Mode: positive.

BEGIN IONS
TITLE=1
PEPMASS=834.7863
147.1178 32
161.1323 37
184.0736 77
243.2109 36
257.2262 29
287.2758 27
369.3521 84 C27H45+
397.3823 999 C29H49+
537.5235 688 C35H69O3+
561.5228 469 C37H69O3+
575.5024 135
718.6467 49
817.7623 84 C53H101O5+
834.7877 457 C53H104NO5+ precursor
END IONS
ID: Tentative composition C53H104NO5+. tR 10.9 min.

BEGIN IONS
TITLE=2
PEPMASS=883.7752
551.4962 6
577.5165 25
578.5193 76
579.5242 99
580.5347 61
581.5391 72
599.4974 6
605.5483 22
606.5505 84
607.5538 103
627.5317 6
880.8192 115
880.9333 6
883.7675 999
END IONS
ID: Ion formula C55H104NaO6+; adduct and structure open. This ion alone may not settle the call. tR 10.9 min.

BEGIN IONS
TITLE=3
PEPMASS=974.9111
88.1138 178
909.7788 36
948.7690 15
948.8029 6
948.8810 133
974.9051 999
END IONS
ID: Tentative composition C62H120NO6+. This scan alone may not settle the call. tR 10.9 min.

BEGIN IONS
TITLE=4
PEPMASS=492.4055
60.0843 26
102.1283 999 C6H16N+
163.1116 26
165.0904 105 C10H13O2+
175.1129 17
177.0906 16
191.1073 23
205.1217 33
363.1703 19
391.2841 18
411.3608 18
429.3712 524 C29H49O2+
475.2897 22
492.4064 168 C30H54NO4+ precursor
END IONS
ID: Tentative composition C30H54NO4+. This scan alone may not settle the call. tR 10.9 min.

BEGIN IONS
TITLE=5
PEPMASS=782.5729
147.1165 24
161.1319 26
184.0726 227 C5H15NO4P+
215.1779 18
243.2115 26
247.2406 16
257.2254 20
273.2596 23
299.2708 18
301.2895 19
381.3488 16
383.3672 999 C28H47+
680.6300 126
782.5676 915 C44H81NO8P+ precursor
END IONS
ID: Likely formula C44H80NO8P ([M+H]+, ion C44H81NO8P+). Likely class: Glycerophospholipids. This scan alone may not settle the call. tR 10.9 min.

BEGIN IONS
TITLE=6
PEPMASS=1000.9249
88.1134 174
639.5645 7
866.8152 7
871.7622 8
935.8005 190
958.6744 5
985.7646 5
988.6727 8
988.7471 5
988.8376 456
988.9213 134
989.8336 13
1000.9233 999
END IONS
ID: Ion formula C64H122NO6+; adduct and structure open. This scan alone may not settle the call. tR 11.0 min.

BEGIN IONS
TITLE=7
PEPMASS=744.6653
135.1167 14
147.1166 21
161.1321 28
203.1792 14
243.2089 22
257.2255 21
261.2567 13
287.2740 13
315.3040 16
369.3494 142 C27H45+
397.3821 999 C29H49+
579.5307 20
694.6454 35
744.6625 210 C51H86NO2+ precursor
END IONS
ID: Tentative composition C51H86NO2+. tR 11.0 min.

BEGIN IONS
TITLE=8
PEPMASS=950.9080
102.1284 270
577.5192 33
591.5670 9
603.5356 12
677.6157 6
933.8808 8
936.8065 297
936.8939 605 C59H118NO6+
937.4199 7
937.8083 7
950.9061 999 C60H120NO6+ precursor
END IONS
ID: Tentative composition C60H120NO6+. tR 11.0 min.

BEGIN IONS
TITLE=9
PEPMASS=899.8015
578.5220 9
579.5322 110
599.5031 8
600.5058 13
601.5170 17 C37H70NaO4+
602.5197 20
607.5638 230
621.5811 9
629.5472 13 C39H74NaO4+
882.7615 11
894.8439 195
895.8116 7
899.8010 999 C56H108NaO6+ precursor
END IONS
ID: Tentative composition C56H108NaO6+. tR 11.3 min.

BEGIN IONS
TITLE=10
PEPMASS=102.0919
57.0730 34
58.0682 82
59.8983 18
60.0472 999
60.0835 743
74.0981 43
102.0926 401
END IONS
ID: Tentative composition C5H12NO+. tR 11.3 min.

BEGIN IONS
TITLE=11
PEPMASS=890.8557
184.0729 148 C9H12O4+•
575.5027 147
577.5184 14
580.5349 20
589.5541 137 C39H73O3+
591.5709 108 C39H75O3+
593.5856 976 C39H77O3+
603.5334 60
617.5862 555 C41H77O3+
619.6027 25
695.5748 102
760.5810 765
873.8280 119 C57H109O5+
890.8506 999 C57H112NO5+ precursor
END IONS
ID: Tentative composition C57H112NO5+. tR 11.4 min.

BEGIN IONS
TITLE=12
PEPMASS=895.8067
575.5040 58
580.5363 11
589.5535 44
591.5709 40
593.5847 364 C39H77O3+
603.5285 23 C37H72NaO4+
617.5842 196
619.5918 10
695.5685 10
760.5800 86
808.5811 11
873.8223 22
890.8497 291
895.8065 999 C57H108NaO5+ precursor
END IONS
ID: Tentative composition C57H108NaO5+. tR 11.4 min.

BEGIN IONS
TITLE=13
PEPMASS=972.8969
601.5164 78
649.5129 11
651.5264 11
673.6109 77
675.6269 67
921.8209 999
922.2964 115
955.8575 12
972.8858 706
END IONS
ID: Ion formula C62H118NO6+; adduct and structure open. Much of the strong signal is not assigned to this ion. tR 11.4 min.

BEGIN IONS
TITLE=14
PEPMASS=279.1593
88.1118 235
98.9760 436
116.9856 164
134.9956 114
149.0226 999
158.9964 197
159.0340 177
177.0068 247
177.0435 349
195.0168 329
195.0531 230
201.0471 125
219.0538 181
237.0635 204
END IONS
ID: Likely formula C16H22O4 ([M+H]+, ion C16H23O4+). Much of the strong signal is not assigned to this ion. tR 11.4 min.

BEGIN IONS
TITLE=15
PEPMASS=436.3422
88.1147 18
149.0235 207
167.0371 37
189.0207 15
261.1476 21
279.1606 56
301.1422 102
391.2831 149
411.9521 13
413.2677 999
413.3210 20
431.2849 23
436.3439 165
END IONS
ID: Ion formula C26H46NO4+; adduct and structure open. This scan alone may not settle the call. Much of the strong signal is not assigned to this ion. tR 11.4 min.

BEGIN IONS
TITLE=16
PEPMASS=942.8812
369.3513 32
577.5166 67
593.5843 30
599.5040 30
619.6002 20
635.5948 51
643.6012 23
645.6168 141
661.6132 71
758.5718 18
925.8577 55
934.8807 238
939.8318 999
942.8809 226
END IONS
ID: Ion formula C61H116NO5+; adduct and structure open. Much of the strong signal is not assigned to this ion. tR 11.4 min.

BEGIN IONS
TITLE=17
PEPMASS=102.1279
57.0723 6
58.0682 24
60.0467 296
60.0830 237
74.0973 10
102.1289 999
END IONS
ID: Tentative composition C6H16N+. tR 11.4 min.

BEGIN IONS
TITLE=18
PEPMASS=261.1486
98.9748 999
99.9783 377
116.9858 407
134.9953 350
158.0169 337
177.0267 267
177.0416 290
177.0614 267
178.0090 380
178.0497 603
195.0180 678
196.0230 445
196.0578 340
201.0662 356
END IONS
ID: Tentative composition C16H21O3+. This ion alone may not settle the call. Much of the strong signal is not assigned to this ion. tR 11.4 min.

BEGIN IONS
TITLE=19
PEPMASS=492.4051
60.0830 23
102.1286 999 C6H16N+
165.0912 28
251.0462 10
307.1106 14
363.1715 35
419.2356 23
429.3724 176 C29H49O2+
475.2978 48
492.4034 256 C30H54NO4+ precursor
END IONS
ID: Tentative composition C30H54NO4+. This scan alone may not settle the call. tR 11.5 min.

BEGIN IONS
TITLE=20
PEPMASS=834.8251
184.0730 65
239.2364 9
257.2486 11
265.2540 12
533.5286 27
535.5439 639 C36H71O2+
561.5590 710 C38H73O2+
563.5757 73 C38H75O2+
589.5912 12
651.5261 10
775.5139 12
817.7963 22
832.1367 9
834.8259 999 C54H108NO4+ precursor
END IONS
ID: Tentative composition C54H108NO4+. Likely class: Fatty Acyls. tR 11.5 min.

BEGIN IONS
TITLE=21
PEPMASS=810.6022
184.0726 225 C5H15NO4P+
599.4998 8
723.4882 8
750.5751 6
751.5298 9
782.5678 386 C44H81NO8P+
808.0021 9
810.5983 999 C46H85NO8P+ precursor
END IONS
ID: Likely formula C46H84NO8P ([M+H]+, ion C46H85NO8P+). Likely class: Glycerophospholipids. tR 11.5 min.

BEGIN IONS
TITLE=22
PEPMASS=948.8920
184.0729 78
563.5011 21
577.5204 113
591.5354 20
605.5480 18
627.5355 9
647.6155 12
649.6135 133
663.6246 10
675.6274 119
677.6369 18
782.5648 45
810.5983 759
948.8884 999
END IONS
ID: Ion formula C60H118NO6+; adduct and structure open. tR 11.5 min.

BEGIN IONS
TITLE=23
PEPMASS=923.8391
575.5013 19
603.5352 22
613.8922 11
614.8953 13
617.5871 45
619.6010 42
621.6176 155 C41H81O3+
645.6146 62
647.6379 8 C43H83O3+
901.8515 13
918.3640 9
918.8848 122
919.3554 21
923.8394 999 C59H112NaO5+ precursor
END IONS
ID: Tentative composition C59H112NaO5+. tR 11.6 min.

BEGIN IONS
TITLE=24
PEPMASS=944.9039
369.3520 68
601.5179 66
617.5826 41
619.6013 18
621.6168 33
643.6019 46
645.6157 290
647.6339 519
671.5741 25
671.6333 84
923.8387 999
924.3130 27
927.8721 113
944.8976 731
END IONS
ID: Ion formula C61H118NO5+; adduct and structure open. tR 11.6 min.

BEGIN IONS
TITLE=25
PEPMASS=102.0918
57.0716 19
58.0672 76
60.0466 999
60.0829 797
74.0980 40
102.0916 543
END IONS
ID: Tentative composition C5H12NO+. tR 12.9 min.

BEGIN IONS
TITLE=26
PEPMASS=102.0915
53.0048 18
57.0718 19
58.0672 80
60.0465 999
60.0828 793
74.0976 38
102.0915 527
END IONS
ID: Tentative composition C5H12NO+. tR 13.5 min.

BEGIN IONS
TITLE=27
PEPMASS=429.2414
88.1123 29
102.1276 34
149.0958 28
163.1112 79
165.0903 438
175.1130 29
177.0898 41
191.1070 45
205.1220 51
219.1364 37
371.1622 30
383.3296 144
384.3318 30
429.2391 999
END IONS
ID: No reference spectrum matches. Formula: undetermined. Fragments with one fitting formula: 102.1276 C6H16N+, 88.1123 C5H14N+. tR 15.6 min.

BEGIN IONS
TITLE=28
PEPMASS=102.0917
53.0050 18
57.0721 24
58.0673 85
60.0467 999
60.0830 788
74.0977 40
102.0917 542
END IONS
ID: Tentative composition C5H12NO+. tR 15.7 min.

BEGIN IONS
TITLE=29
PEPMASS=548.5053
102.1276 35
107.0488 65 C7H7O+
149.0588 343 C9H9O2+
163.1120 72 C11H15O+
167.0696 184 C9H11O3+
205.1219 33
219.1726 31
419.3512 795 C27H47O3+
451.3650 51
468.3893 94
475.4128 999 C31H55O3+
531.4091 133
531.4756 120 C35H63O3+
548.5017 741 C35H66NO3+ precursor
END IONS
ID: [M+NH4]+ of C35H62O3; probably Irganox 1076, CCCCCCCCCCCCCCCCCCOC(=O)CCc1cc(C(C)(C)C)c(O)c(C(C)(C)C)c1 or a near isomer. Likely class: Fatty Acyls. tR 16.9 min.
Structure candidates for C35H62O3 [M+NH4]+, most likely first: Irganox 1076, CCCCCCCCCCCCCCCCCCOC(=O)CCc1cc(C(C)(C)C)c(O)c(C(C)(C)C)c1: 0.38; octadecyl 3-(2,3-ditert-butyl-4-hydroxyphenyl)propanoate, CCCCCCCCCCCCCCCCCCOC(=O)CCc1ccc(O)c(C(C)(C)C)c1C(C)(C)C: 0.03; something else: 0.59

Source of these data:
Organism or sample type: Mus musculus
Sample: material: plasma; time: 10 months; treatment: maternal Mediterranean high-fat diet, no BPA
Project: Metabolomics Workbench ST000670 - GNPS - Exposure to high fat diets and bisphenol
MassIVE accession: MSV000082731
